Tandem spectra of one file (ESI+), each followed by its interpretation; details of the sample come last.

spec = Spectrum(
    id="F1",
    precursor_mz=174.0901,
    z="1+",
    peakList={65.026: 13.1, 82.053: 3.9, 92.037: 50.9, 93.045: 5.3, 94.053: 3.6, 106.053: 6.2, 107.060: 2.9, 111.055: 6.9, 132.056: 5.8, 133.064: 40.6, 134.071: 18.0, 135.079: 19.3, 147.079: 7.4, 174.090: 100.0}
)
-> Precursor loses HCN to 147.079. Small ions: 134.071 C7H8N3+, 132.056 C7H6N3+, 107.060 C6H7N2+. RT 7.8 min.

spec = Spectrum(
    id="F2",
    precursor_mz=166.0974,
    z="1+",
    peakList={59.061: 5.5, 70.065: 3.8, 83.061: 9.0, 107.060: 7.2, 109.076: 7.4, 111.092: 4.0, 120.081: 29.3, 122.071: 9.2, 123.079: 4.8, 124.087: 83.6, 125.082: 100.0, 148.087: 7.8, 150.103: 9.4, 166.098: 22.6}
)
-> Likely formula C8H11N3O ([M+H]+, ion C8H12N3O+). RT 7.3 min.

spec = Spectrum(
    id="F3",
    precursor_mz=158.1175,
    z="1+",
    peakList={56.050: (27.5, "C3H6N+"), 66.034: (34.9, "C4H4N+ loss of C4H12O2"), 67.029: 16.7, 86.096: (49.1, "C5H12N+ loss of C3H4O2"), 90.977: 16.6, 102.055: (22.6, "C4H8NO2+ loss of C4H8"), 112.112: (100.0, "C7H14N+ loss of CH2O2"), 118.040: 23.1, 120.056: 34.6, 132.056: 21.0, 133.064: 27.1, 136.051: 17.7, 138.066: 35.7, 158.118: (15.3, "C8H16NO2+ (precursor)")}
)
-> Likely formula C8H15NO2 ([M+H]+, ion C8H16NO2+). Confidence 0.85. RT 7.8 min.
Chance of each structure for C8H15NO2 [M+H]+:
2-methyl-4-(2-methylpropyl)-1,3-oxazolidin-5-one, CC(C)CC1NC(C)OC1=O, p=19%
none of these, p=81%

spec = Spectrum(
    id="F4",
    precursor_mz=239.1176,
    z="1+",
    peakList={60.045: (9.0, "C2H6NO+"), 69.070: (13.5, "C5H9+"), 89.060: 9.4, 90.977: 16.8, 97.101: 8.5, 100.112: 16.3, 118.065: (9.3, "C8H8N+"), 146.060: (35.1, "C9H8NO+ loss of C6H7N"), 147.068: (24.7, "C9H9NO+•"), 167.155: 7.4, 198.092: (8.5, "C13H12NO+ loss of C2H3N"), 198.222: 9.2, 224.094: (7.5, "C14H12N2O+•"), 239.118: (100.0, "C15H15N2O+ (precursor)")}
)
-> Likely formula C15H14N2O ([M+H]+, ion C15H15N2O+). A better scan would help confirm this. Confidence 0.74. RT 7.3 min.

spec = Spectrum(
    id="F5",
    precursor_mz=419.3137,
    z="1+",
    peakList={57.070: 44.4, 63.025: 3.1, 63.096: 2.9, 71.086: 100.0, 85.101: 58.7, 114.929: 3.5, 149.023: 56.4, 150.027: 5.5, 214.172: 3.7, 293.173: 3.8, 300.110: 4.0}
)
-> Small ions: 85.101 C6H13+, 71.086 C5H11+, 57.070 C4H9+. Tentative formulas, best first: C24H44NaO4+ 0.15. RT 7.7 min.

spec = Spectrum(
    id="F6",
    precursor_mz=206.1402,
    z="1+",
    peakList={95.060: (24.6, "C5H7N2+"), 97.076: (15.3, "C5H9N2+"), 112.087: (19.1, "C5H10N3+ loss of C5H6N2"), 115.964: 24.5, 124.087: (16.0, "C6H10N3+ loss of C4H6N2"), 137.082: (100.0, "C6H9N4+ loss of C4H7N"), 161.082: (22.0, "C8H9N4+ loss of C2H7N"), 163.098: (20.0, "C8H11N4+ loss of C2H5N"), 164.093: (16.6, "C7H10N5+ loss of C3H6"), 165.113: (17.9, "C8H13N4+ loss of C2H3N"), 179.093: 42.7, 189.113: (17.2, "C10H13N4+ loss of NH3"), 191.143: 17.8, 206.140: (29.0, "C10H16N5+ (precursor)")}
)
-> Tentative composition C10H16N5+. Confidence 0.68. RT 8.0 min.

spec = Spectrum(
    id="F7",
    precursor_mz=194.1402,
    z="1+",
    peakList={70.065: (29.4, "C4H8N+"), 83.061: (27.7, "C4H7N2+"), 97.076: (27.9, "C5H9N2+ loss of C4H7N3"), 109.076: (22.1, "C6H9N2+ loss of C3H7N3"), 110.071: (27.5, "C5H8N3+ loss of C4H8N2"), 111.092: (44.6, "C6H11N2+ loss of C3H5N3"), 112.087: (36.6, "C5H10N3+ loss of C4H6N2"), 135.117: 100.0, 136.087: (69.9, "C7H10N3+ loss of C2H6N2"), 150.103: (28.9, "C8H12N3+ loss of CH4N2"), 151.098: (21.7, "C7H11N4+ loss of C2H5N"), 153.113: (36.9, "C7H13N4+ loss of C2H3N"), 177.114: 35.6, 194.141: (53.0, "C9H16N5+ (precursor)")}
)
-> Ion formula C9H16N5+; adduct and structure open. Another ion of the same compound would help confirm this. Confidence 0.98. RT 7.9 min.

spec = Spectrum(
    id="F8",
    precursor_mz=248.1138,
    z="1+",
    peakList={95.060: (7.1, "C5H7N2+"), 111.092: 4.0, 120.056: (5.0, "C6H6N3+"), 124.087: (5.9, "C6H10N3+"), 137.083: (65.5, "C6H9N4+"), 161.082: (100.0, "C8H9N4+ loss of C3H5NO2"), 162.086: 10.2, 165.078: (7.0, "C7H9N4O+ loss of C4H5NO"), 179.093: (77.7, "C8H11N4O+ loss of C3H3NO"), 180.096: 9.4, 202.109: (6.6, "C10H12N5+ loss of CH2O2"), 205.120: 11.6, 207.088: (12.8, "C9H11N4O2+ loss of C2H3N"), 220.119: (26.4, "C10H14N5O+ loss of CO")}
)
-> Tentative composition C11H14N5O2+. Confidence 0.61. RT 7.9 min.

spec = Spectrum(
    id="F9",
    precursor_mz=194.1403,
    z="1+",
    peakList={70.065: (20.7, "C4H8N+"), 85.076: (21.6, "C4H9N2+"), 89.060: 32.5, 110.071: (30.9, "C5H8N3+ loss of C4H8N2"), 111.092: (29.9, "C6H11N2+ loss of C3H5N3"), 112.087: (31.5, "C5H10N3+ loss of C4H6N2"), 124.087: (18.4, "C6H10N3+ loss of C3H6N2"), 135.044: 27.0, 135.117: 100.0, 136.087: (48.0, "C7H10N3+ loss of C2H6N2"), 138.103: (19.6, "C7H12N3+ loss of C2H4N2"), 151.098: (32.5, "C7H11N4+ loss of C2H5N"), 153.114: (32.8, "C7H13N4+ loss of C2H3N"), 194.141: (44.7, "C9H16N5+ (precursor)")}
)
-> Tentative composition C9H16N5+. A better scan would help confirm this. Confidence 0.81. RT 7.4 min.

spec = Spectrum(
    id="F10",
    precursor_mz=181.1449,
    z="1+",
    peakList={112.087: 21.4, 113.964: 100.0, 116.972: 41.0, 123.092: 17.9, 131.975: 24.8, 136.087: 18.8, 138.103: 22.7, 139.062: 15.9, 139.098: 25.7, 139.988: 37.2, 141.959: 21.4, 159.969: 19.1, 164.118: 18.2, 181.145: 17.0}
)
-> Tentative composition C9H17N4+. A better scan would help confirm this. Much of the strong signal is not assigned to this ion. RT 8.0 min.

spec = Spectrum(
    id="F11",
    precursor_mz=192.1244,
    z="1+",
    peakList={67.029: (30.5, "C3H3N2+"), 68.050: (30.3, "C4H6N+"), 109.076: (42.5, "C6H9N2+ loss of C3H5N3"), 110.071: (49.1, "C5H8N3+ loss of C4H6N2"), 122.071: (24.5, "C6H8N3+ loss of C3H6N2"), 134.071: (27.2, "C7H8N3+ loss of C2H6N2"), 136.087: (37.1, "C7H10N3+ loss of C2H4N2"), 146.097: 76.7, 149.082: (100.0, "C7H9N4+ loss of C2H5N"), 150.086: 34.1, 150.103: (39.3, "C8H12N3+ loss of CH2N2"), 151.098: (57.9, "C7H11N4+ loss of C2H3N"), 175.098: (36.8, "C9H11N4+ loss of NH3"), 192.125: (62.5, "C9H14N5+ (precursor)")}
)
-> Tentative composition C9H14N5+. Confidence 0.88. RT 7.7 min.

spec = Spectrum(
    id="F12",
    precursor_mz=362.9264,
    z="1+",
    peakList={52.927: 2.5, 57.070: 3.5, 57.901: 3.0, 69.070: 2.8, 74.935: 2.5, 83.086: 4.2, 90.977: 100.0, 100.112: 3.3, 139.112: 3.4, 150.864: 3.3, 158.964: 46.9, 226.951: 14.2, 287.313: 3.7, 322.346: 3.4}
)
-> Reads as salt cluster ion (C5H5O10Na6+). Confidence 0.94. RT 7.5 min.

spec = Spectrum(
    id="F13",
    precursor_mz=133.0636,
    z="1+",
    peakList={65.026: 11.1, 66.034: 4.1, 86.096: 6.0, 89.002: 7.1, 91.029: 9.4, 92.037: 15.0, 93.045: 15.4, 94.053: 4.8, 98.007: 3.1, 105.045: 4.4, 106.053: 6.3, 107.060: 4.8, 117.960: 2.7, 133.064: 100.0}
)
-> Precursor loses HCN to 106.053. Small ions: 105.045 C6H5N2+, 93.045 C5H5N2+, 91.029 C5H3N2+, 86.096 C5H12N+, 66.034 C4H4N+. Commonly read as 86.096 (leucine or isoleucine immonium), though other structures fit. RT 7.8 min.

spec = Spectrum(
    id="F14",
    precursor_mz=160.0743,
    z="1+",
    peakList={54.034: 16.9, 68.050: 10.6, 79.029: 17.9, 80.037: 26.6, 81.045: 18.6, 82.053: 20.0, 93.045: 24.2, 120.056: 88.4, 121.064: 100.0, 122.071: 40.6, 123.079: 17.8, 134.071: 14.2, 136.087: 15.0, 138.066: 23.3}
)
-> Small ions: 120.056 C6H6N3+, 93.045 C5H5N2+, 68.050 C4H6N+, 54.034 C3H4N+. RT 7.7 min.

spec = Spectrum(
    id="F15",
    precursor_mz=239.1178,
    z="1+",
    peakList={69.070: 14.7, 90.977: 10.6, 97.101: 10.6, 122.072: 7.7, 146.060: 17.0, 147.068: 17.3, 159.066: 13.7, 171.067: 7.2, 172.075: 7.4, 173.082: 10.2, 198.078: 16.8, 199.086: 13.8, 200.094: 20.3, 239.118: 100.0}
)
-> Tentative composition C15H15N2O+. RT 8.1 min.

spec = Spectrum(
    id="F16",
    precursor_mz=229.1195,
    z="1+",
    peakList={81.070: (8.5, "C6H9+"), 95.086: (12.0, "C7H11+"), 97.076: (9.9, "C5H9N2+"), 106.040: (33.9, "C5H4N3+"), 109.101: 9.8, 147.067: (72.9, "C7H7N4+ loss of C4H6N2"), 147.079: (19.2, "C8H9N3+•"), 149.082: (13.1, "C7H9N4+ loss of C4H4N2"), 165.963: 9.2, 187.098: (40.5, "C10H11N4+ loss of CH2N2"), 188.094: (23.2, "C9H10N5+ loss of C2H3N"), 188.106: (100.0, "C10H12N4+•"), 190.109: 8.1, 229.119: (15.2, "C11H13N6+ (precursor)")}
)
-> Tentative composition C11H13N6+. This spectrum alone may not be enough to confirm it. Confidence 0.68. RT 7.8 min.

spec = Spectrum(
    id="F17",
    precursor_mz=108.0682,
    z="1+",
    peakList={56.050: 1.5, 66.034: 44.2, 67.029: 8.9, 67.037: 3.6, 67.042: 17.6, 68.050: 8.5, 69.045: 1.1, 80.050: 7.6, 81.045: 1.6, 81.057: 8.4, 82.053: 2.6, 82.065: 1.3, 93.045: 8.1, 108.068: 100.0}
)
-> Precursor loses HCN to 81.057. Small ions: 93.045 C5H5N2+, 80.050 C5H6N+, 68.050 C4H6N+, 67.029 C3H3N2+, 66.034 C4H4N+. RT 8.0 min.

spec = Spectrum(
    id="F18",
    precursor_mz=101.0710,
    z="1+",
    peakList={56.050: (4.9, "C3H6N+ loss of CH3NO"), 58.066: (6.1, "C3H8N+ loss of HNCO"), 59.061: (100.0, "C2H7N2+ loss of C2H2O"), 60.045: (13.9, "C2H6NO+ loss of C2H3N"), 60.064: 2.1, 72.081: 2.3, 74.097: 8.1, 84.081: 2.0, 101.071: (7.1, "C4H9N2O+ (precursor)")}
)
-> Likely formula C4H8N2O ([M+H]+, ion C4H9N2O+). Confidence 0.80. RT 7.5 min.

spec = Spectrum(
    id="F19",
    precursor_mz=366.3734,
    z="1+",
    peakList={56.020: 4.2, 57.070: (4.4, "C4H9+"), 62.887: 4.5, 71.086: (5.3, "C5H11+"), 77.946: 5.1, 88.076: (10.0, "C4H10NO+"), 103.957: 5.1, 267.769: 5.6, 284.295: (100.0, "C18H38NO+ loss of C6H10"), 285.297: 20.8, 366.373: (92.2, "C24H48NO+ (precursor)")}
)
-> [M+H]+ of C24H47NO; probably N-cyclohexyloctadecanamide, CCCCCCCCCCCCCCCCCC(=O)NC1CCCCC1 or a near isomer. Confidence 0.76. RT 7.9 min.
Chance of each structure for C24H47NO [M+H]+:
N-cyclohexyloctadecanamide, CCCCCCCCCCCCCCCCCC(=O)NC1CCCCC1, p=76%
none of these, p=24%

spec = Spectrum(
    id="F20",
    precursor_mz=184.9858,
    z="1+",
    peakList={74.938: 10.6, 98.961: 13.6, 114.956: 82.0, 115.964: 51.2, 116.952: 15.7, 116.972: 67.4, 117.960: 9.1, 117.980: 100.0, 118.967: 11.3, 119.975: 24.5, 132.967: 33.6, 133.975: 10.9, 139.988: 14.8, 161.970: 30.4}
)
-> Likely inorganic or metal-containing ion. A better scan would help confirm this. Confidence 0.78. RT 7.8 min.

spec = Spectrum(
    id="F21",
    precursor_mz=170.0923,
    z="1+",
    peakList={56.050: (12.7, "C3H6N+"), 59.061: (37.2, "C2H7N2+"), 70.065: (11.3, "C4H8N+"), 72.081: (15.8, "C4H10N+ loss of C3H2N2O2"), 83.060: (47.8, "C4H7N2+ loss of C3H5NO2"), 84.045: (13.0, "C4H6NO+ loss of C3H6N2O"), 85.076: (10.7, "C4H9N2+ loss of C3H3NO2"), 97.076: (11.2, "C5H9N2+ loss of C2H3NO2"), 98.071: (11.2, "C4H8N3+ loss of C3H4O2"), 100.112: 100.0, 111.092: (42.0, "C6H11N2+ loss of CHNO2"), 124.087: (52.9, "C6H10N3+ loss of CH2O2"), 125.071: (12.7, "C6H9N2O+ loss of CH3NO"), 152.118: 10.8}
)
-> Likely formula C7H11N3O2 ([M+H]+, ion C7H12N3O2+). Confidence 0.80. RT 7.8 min.
Chance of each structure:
1-Methyl-L-histidine, Cn1cnc(CC(N)C(=O)O)c1 as [M+H]+, p=6%
3-methylhistidine, C[n+]1c[nH]cc1CC(N)C(=O)O as [M+H]+, p=6%
2-(1H-imidazol-5-ylmethylamino)propanoic acid, CC(NCc1cnc[nH]1)C(=O)O as [M+H]+, p=4%
none of these, p=84%

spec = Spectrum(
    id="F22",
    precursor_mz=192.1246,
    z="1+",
    peakList={67.029: (41.6, "C3H3N2+"), 68.050: (29.0, "C4H6N+"), 109.076: (40.9, "C6H9N2+ loss of C3H5N3"), 110.071: (31.4, "C5H8N3+ loss of C4H6N2"), 120.081: 22.0, 124.087: (24.5, "C6H10N3+ loss of C3H4N2"), 136.087: (24.9, "C7H10N3+ loss of C2H4N2"), 146.097: 100.0, 149.082: (78.6, "C7H9N4+ loss of C2H5N"), 150.086: 36.3, 150.103: (24.1, "C8H12N3+ loss of CH2N2"), 151.098: (38.2, "C7H11N4+ loss of C2H3N"), 175.098: (29.4, "C9H11N4+ loss of NH3"), 192.125: (68.3, "C9H14N5+ (precursor)")}
)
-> Tentative composition C9H14N5+. Confidence 0.78. RT 8.1 min.

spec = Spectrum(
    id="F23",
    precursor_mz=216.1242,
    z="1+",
    peakList={97.076: (25.2, "C5H9N2+"), 107.060: (16.3, "C6H7N2+"), 133.064: (18.9, "C7H7N3+•"), 134.071: (100.0, "C7H8N3+ loss of C4H6N2"), 135.067: (24.8, "C6H7N4+ loss of C5H7N"), 135.079: (19.1, "C7H9N3+•"), 161.082: (18.4, "C8H9N4+ loss of C3H5N"), 173.082: (40.6, "C9H9N4+ loss of C2H5N"), 174.090: (77.1, "C9H10N4+•"), 175.098: (76.3, "C9H11N4+ loss of C2H3N"), 176.093: 25.6, 200.094: (20.3, "C10H10N5+ loss of CH4"), 200.106: (20.8, "C11H12N4+•"), 216.124: (63.7, "C11H14N5+ (precursor)")}
)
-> Tentative composition C11H14N5+. This spectrum alone may not be enough to confirm it. Confidence 0.80. RT 8.1 min.

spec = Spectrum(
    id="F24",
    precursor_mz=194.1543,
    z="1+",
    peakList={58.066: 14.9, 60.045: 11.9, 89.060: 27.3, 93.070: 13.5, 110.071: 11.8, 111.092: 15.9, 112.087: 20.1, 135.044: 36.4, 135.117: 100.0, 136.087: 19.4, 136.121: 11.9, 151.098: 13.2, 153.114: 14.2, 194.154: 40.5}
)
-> Tentative composition C12H20NO+. This spectrum alone may not be enough to confirm it. RT 7.3 min.

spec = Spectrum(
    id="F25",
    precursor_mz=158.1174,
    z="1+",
    peakList={56.050: (24.0, "C3H6N+"), 66.034: (26.9, "C4H4N+ loss of C4H12O2"), 67.029: 12.4, 86.096: (41.7, "C5H12N+ loss of C3H4O2"), 90.977: 13.0, 102.055: (23.1, "C4H8NO2+ loss of C4H8"), 112.112: (100.0, "C7H14N+ loss of CH2O2"), 118.040: 19.7, 120.056: 30.3, 132.056: 13.1, 133.064: 19.7, 136.051: 16.9, 138.066: 27.5, 158.118: (17.4, "C8H16NO2+ (precursor)")}
)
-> Likely formula C8H15NO2 ([M+H]+, ion C8H16NO2+). Confidence 0.85. RT 8.1 min.
Chance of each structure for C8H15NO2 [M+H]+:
2-methyl-4-(2-methylpropyl)-1,3-oxazolidin-5-one, CC(C)CC1NC(C)OC1=O, p=19%
none of these, p=81%

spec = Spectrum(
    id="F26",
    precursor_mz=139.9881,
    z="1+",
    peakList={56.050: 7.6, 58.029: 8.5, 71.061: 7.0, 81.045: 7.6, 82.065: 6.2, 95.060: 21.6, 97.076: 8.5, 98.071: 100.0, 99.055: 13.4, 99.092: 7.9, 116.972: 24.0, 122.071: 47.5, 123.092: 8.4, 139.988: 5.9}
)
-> Unassigned. RT 7.7 min.

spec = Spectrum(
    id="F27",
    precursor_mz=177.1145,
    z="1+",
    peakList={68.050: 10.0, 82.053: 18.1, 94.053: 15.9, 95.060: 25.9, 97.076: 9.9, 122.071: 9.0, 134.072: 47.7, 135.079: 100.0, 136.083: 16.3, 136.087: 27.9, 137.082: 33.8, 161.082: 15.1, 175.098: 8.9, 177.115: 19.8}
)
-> Small ions: 161.082 C8H9N4+, 137.082 C6H9N4+, 136.087 C7H10N3+, 134.072 C7H8N3+, 122.071 C6H8N3+, 97.076 C5H9N2+, 95.060 C5H7N2+, 68.050 C4H6N+. RT 8.0 min.

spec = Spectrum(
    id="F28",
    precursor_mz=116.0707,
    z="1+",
    peakList={56.050: (7.1, "C3H6N+ loss of C2H4O2"), 58.066: (8.7, "C3H8N+ loss of C2H2O2"), 59.061: 5.3, 60.045: (4.5, "C2H6NO+ loss of C3H4O"), 70.065: (100.0, "C4H8N+ pyrrolinium (proline/pyrrolidine immonium)"), 71.069: 6.2, 72.081: (33.1, "C4H10N+ loss of CO2"), 73.076: 13.9, 75.011: 9.0, 77.014: 6.0, 85.040: 4.5, 87.092: 4.6, 98.096: 7.1, 116.071: (9.7, "C5H10NO2+ (precursor)")}
)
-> Likely Proline, O=C(O)C1CCCN1 (C5H9NO2, [M+H]+). Confidence 0.71. RT 8.0 min.
Chance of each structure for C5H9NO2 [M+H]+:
Proline, O=C(O)C1CCCN1, p=71%
2-(prop-1-enylamino)acetic acid, CC=CNCC(=O)O, p=5%
none of these, p=24%

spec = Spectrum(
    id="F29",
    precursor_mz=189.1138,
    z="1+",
    peakList={66.034: (11.3, "C4H4N+"), 67.029: (90.1, "C3H3N2+"), 80.050: (9.5, "C5H6N+"), 85.040: 8.6, 106.053: 7.4, 107.060: (56.9, "C6H7N2+ loss of C4H6N2"), 108.056: (7.5, "C5H6N3+ loss of C5H7N"), 122.071: (4.3, "C6H8N3+ loss of C4H5N"), 124.087: (7.6, "C6H10N3+ loss of C4H3N"), 147.067: (7.0, "C7H7N4+ loss of C3H6"), 147.079: 6.3, 148.087: (61.5, "C8H10N3+ loss of C2H3N"), 149.082: (100.0, "C7H9N4+ loss of C3H4"), 189.114: (20.0, "C10H13N4+ (precursor)")}
)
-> Tentative composition C10H13N4+. Confidence 0.69. RT 7.9 min.

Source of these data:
Organism: Paraprevotella clara
MS platform: Q Exactive
Preparation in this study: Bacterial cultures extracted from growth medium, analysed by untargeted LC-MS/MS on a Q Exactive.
Treatment: no bile acids (control)
Time: 72 h
Strain: G000436895 | Paraprevotella clara DSM 19731
Material: bacterial culture
Dataset: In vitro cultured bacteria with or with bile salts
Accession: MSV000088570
